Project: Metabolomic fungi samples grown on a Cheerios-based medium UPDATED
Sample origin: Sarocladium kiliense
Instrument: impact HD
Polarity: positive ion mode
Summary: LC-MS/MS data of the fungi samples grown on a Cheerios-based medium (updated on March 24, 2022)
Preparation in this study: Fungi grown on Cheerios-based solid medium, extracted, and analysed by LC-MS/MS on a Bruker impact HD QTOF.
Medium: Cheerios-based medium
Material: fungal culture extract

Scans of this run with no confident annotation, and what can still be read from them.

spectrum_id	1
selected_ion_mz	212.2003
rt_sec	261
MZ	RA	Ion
212.2006	100	C13H26NO+ precursor
170.1527	30	C10H20NO+
97.1029	9
95.0845	9	C7H11+
83.0854	8	C6H11+
100.0756	7	C5H10NO+
93.0669	6
109.0658	6
123.0826	5
137.0975	4
END
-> C13H26NO+; most likely C13H25NO as [M+H]+. No structure assigned.
Structure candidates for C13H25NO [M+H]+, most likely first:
N-Ethyl-4-menthane-3-carboxamide, CCNC(=O)C1CC(C)CCC1C(C)C: 39%
N,N-diethyl-3-propan-2-ylhex-4-enamide, CC=CC(CC(=O)N(CC)CC)C(C)C: 4%
none of these: 57%

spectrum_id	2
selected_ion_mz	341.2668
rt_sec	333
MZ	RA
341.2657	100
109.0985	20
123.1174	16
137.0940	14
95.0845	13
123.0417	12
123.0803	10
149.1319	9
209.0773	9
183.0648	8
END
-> Ion formula probably C20H37O4+. A better scan would help confirm this.

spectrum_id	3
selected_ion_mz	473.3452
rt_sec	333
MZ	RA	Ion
473.3422	100	C24H50NaO7+ precursor
209.0776	23
123.0803	13	C8H11O+
123.0427	11
181.0838	10
97.0613	9	C4H10NaO+
267.1195	9
169.0869	9
155.0687	7
109.0627	7	C5H10NaO+
END
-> Ion formula probably C24H50NaO7+. This ion alone may not settle the call.

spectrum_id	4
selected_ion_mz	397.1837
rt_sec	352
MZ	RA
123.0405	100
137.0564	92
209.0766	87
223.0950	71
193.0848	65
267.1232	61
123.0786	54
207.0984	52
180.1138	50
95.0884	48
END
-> No confident match or formula.

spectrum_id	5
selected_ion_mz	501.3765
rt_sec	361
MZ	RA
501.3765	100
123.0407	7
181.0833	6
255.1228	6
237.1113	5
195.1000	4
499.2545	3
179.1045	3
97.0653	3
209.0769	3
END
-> Formula candidates: C26H54NaO7+ 0.14. Low-mass fragments fit 97.0653 C6H9O+.

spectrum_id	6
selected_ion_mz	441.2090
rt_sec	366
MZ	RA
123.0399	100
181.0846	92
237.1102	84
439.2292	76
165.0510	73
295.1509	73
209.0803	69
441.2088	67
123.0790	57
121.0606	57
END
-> Ion formula probably C20H34NaO9+. A better scan would help confirm this.

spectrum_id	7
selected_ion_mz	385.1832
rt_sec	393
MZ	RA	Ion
255.1199	100
123.0413	54
121.0621	40
183.0602	34
137.0558	32
181.0833	31
179.1032	23
195.1025	20
253.1043	18	C11H18NaO5+
197.0782	18
END
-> Ion formula probably C17H30NaO8+.

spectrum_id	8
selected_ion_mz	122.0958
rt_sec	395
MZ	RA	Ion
122.0957	100	C8H12N+ precursor
106.0649	23	C7H8N+
79.0553	18	C6H7+
107.0713	14
120.0783	10
105.0471	4
77.0388	4	C6H5+
93.0720	3
94.0592	3
81.0667	3
END
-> C8H12N+; most likely C8H11N as [M+H]+. No structure assigned. Class: Pyridines and derivatives. A better scan would help confirm this.
Structure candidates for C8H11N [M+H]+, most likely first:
2,4,6-Trimethylpyridine, Cc1cc(C)nc(C)c1: 31%
2,3,6-trimethylpyridine, Cc1ccc(C)c(C)n1: 3%
none of these: 66%

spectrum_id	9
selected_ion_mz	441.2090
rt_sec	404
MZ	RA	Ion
123.0409	100
209.0807	51
255.1192	49
181.0820	48
137.0576	48
237.1088	42
223.0934	34
311.1488	34	C16H23O6+
195.0992	32
177.0896	31
END
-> C20H34NaO9+; most likely C20H34O9 as [M+Na]+. No structure assigned. A better scan would help confirm this.

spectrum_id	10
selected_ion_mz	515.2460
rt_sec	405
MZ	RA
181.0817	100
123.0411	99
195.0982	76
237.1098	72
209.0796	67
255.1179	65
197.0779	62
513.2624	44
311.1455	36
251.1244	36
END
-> Ion formula probably C21H35N6O9+. The call may need more than this one scan.

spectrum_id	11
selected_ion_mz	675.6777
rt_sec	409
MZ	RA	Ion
338.3415	100	C22H44NO+
321.3161	39	C22H41O+
339.3428	27
123.0414	17
181.0820	16
197.0782	15
303.3055	15	C22H39+
255.1225	15
135.1167	14	C10H15+
137.0573	13
END
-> Ion formula probably C44H87N2O2+.

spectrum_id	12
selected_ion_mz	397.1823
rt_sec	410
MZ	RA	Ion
209.0790	100
223.0942	75
123.0405	74
193.0829	54
237.1117	49
181.0825	47
267.1169	46
177.0870	42
137.0564	41
123.0800	38	C8H11O+
END
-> C18H30NaO8+; most likely C18H30O8 as [M+Na]+. No structure assigned. A better scan would help confirm this.

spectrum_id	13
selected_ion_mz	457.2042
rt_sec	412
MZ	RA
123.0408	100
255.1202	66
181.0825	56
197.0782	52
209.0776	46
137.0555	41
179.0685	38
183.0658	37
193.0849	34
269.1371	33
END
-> C20H34NaO10+; most likely C20H34O10 as [M+Na]+. No structure assigned. A better scan would help confirm this.

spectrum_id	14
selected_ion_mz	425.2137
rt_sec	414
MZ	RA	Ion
237.1093	100
123.0413	41
293.1346	38	C14H22NaO5+
223.0944	30
195.0988	28
137.0570	25
295.1547	25
209.0774	25
121.0626	24
181.0840	22
END
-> C20H34NaO8+; most likely C20H34O8 as [M+Na]+. No structure assigned.

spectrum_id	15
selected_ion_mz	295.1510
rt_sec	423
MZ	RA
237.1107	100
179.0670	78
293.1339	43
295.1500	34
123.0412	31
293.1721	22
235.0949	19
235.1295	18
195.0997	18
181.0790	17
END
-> Ion formula probably C14H24NaO5+.

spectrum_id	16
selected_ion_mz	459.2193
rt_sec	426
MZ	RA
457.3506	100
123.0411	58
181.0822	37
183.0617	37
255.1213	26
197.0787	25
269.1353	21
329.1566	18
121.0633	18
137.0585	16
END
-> Reads as magnesium adduct ion (MgC16H38N3O8Cl+).

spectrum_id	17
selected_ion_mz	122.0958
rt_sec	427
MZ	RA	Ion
122.0952	100	C8H12N+ precursor
107.0721	18	C7H9N+•
106.0642	18	C7H8N+
79.0537	16	C6H7+
120.0825	11
77.0396	6	C6H5+
105.0478	6
108.0808	4	C7H10N+
81.0687	4	C6H9+
95.0470	4
END
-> C8H12N+; most likely C8H11N as [M+H]+. No structure assigned.
Structure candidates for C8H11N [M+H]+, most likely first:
2,4,6-Trimethylpyridine, Cc1cc(C)nc(C)c1: 21%
3,5-Xylidine, Cc1cc(C)cc(N)c1: 4%
2,3-Xylidine, Cc1cccc(N)c1C: 3%
2,4-Dimethylaniline, Cc1ccc(N)c(C)c1: 3%
none of these: 69%

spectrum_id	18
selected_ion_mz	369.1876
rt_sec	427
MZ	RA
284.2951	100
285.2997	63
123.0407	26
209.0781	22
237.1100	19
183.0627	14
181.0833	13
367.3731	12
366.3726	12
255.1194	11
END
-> Ion formula probably C19H29O7+. The call may need more than this one scan. Much of the strong signal is not assigned to this ion.

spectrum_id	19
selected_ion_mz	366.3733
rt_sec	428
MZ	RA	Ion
284.2949	100	C18H38NO+
366.3733	24	C24H48NO+ precursor
285.2991	21
209.0766	6
237.1103	6
123.0412	5
88.0752	4	C4H10NO+
193.0843	3
179.0683	3
121.0624	3
END
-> Likely N-cyclohexyloctadecanamide, CCCCCCCCCCCCCCCCCC(=O)NC1CCCCC1 or a close isomer (C24H47NO, [M+H]+).
Structure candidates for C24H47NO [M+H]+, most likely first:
N-cyclohexyloctadecanamide, CCCCCCCCCCCCCCCCCC(=O)NC1CCCCC1: 72%
none of these: 28%

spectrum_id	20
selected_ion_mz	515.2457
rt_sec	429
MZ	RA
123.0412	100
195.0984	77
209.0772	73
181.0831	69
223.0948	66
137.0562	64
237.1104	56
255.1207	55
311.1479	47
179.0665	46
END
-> Ion formula probably C21H35N6O9+. The call may need more than this one scan.

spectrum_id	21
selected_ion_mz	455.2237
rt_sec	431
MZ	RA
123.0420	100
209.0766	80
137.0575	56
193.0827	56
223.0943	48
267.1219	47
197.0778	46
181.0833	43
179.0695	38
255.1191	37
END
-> Ion formula probably C21H36NaO9+. A better scan would help confirm this.

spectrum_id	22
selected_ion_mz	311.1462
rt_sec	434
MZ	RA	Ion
181.0829	100
123.0421	41
183.0612	38
121.0609	37
309.1693	26
179.0673	25
309.1310	22
137.0576	17
251.1224	17
139.0742	14	C8H11O2+
END
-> Ion formula probably C14H24NaO6+. The call may need more than this one scan.

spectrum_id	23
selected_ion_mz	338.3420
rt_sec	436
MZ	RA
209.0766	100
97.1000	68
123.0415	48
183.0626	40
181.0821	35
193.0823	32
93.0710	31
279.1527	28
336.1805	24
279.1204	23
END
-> Ion formula probably C22H44NO+. Much of the strong signal is not assigned to this ion.

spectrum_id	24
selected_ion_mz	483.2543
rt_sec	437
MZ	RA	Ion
123.0410	100
181.0813	64
195.1004	44
193.0845	43
237.1108	42
137.0561	42
295.1494	39
293.1360	30	C14H22NaO5+
121.0637	30
179.0666	30
END
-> Ion formula probably C23H40NaO9+. A better scan would help confirm this.

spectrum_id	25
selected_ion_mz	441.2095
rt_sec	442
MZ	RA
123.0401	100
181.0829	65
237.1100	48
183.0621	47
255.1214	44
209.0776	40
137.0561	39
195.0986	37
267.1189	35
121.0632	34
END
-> C20H34NaO9+; most likely C20H34O9 as [M+Na]+. No structure assigned. A better scan would help confirm this.

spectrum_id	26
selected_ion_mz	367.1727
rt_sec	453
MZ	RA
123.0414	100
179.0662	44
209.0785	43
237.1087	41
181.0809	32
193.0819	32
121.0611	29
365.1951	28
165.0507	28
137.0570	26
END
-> Ion formula probably C17H28NaO7+. The call may need more than this one scan.

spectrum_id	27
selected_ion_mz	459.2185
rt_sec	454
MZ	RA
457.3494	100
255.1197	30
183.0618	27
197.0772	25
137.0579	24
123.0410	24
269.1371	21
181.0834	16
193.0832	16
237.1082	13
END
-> Reads as magnesium adduct ion (MgC16H38N3O8Cl+).

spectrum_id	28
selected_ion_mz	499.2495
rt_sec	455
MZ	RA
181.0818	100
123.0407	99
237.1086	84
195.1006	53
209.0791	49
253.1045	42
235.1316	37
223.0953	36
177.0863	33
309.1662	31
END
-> No annotation.

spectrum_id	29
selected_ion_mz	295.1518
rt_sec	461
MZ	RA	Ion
237.1096	100
179.0679	79
293.1384	38
123.0405	35
295.1533	27
195.0958	23
235.1282	22
123.0813	19	C8H11O+
293.1736	18
180.0702	16
END
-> Ion formula probably C14H24NaO5+.
Structure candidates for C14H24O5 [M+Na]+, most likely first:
1,2-bis[(4S)-2,2-dimethyl-1,3-dioxolan-4-yl]but-3-en-2-ol, C=CC(O)(CC1COC(C)(C)O1)C1COC(C)(C)O1: 16%
none of these: 84%

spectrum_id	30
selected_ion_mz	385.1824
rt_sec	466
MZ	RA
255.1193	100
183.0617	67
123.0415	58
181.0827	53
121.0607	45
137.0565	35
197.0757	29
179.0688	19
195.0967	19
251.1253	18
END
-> Ion formula probably C17H30NaO8+.

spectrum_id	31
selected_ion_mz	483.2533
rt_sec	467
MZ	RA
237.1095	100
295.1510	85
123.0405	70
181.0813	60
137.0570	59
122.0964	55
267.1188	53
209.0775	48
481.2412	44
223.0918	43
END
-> Ion formula probably C23H40NaO9+. A better scan would help confirm this.

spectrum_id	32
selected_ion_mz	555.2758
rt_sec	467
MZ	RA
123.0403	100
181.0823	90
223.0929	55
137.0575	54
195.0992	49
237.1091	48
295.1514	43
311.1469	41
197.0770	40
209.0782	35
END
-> Formula candidates: C26H44NaO11+ 0.11.

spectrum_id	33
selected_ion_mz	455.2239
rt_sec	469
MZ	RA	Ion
123.0414	100
209.0767	68
223.0918	35
237.1101	30
251.0886	30	C11H16NaO5+
267.1202	30
197.0797	29
325.1632	28
137.0567	27
179.1041	27
END
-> C21H36NaO9+; most likely C21H36O9 as [M+Na]+. No structure assigned. A better scan would help confirm this.

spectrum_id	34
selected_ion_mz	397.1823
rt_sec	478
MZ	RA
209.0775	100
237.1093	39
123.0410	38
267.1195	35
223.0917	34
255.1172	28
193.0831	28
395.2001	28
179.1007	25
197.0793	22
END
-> C18H30NaO8+; most likely C18H30O8 as [M+Na]+. No structure assigned. A better scan would help confirm this.
